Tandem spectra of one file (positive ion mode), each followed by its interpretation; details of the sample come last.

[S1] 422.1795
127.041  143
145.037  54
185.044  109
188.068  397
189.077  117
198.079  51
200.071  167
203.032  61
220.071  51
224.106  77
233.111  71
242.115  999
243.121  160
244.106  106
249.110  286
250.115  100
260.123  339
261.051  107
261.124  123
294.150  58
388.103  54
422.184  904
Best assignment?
Neutral losses: C6H10O5 to 260.123, C6H12O6 to 242.115. Retention time: 2.6 min.

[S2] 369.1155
121.033  60
127.037  55 (C6H7O3+)
147.041  232 (C9H7O2+)
166.926  56
175.036  158
181.053  97
181.975  74
185.118  51
195.015  56
201.051  67 (C12H9O3+)
207.064  999 (C11H11O4+)
208.066  158
215.044  51
218.094  79
223.099  72
224.057  53
236.294  62
245.022  60
251.107  56
341.202  69
351.103  88 (C17H19O8+ (loss of H2O))
354.105  84
Identity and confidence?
Likely formula C17H22O10 ([M+H-H2O]+, ion C17H21O9+). This scan alone may not settle the call. Confidence 0.82. Retention time: 2.6 min.

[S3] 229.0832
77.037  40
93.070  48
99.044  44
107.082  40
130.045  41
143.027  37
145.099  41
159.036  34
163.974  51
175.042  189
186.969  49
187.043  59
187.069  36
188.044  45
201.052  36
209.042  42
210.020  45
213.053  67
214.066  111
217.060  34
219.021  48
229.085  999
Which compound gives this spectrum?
Small ions: 99.044 C5H7O2+, 93.070 C7H9+. Retention time: 2.6 min.

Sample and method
Organism: Citrus sinensis
Acquired on: maXis 4G
Preparation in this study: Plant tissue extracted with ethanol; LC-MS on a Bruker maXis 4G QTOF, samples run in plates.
Sample metadata: material: Roots; strain: Parson Brown; genotype: rootstock: Sour Orange; health: Sick; hlb disease rating: 3
Dataset: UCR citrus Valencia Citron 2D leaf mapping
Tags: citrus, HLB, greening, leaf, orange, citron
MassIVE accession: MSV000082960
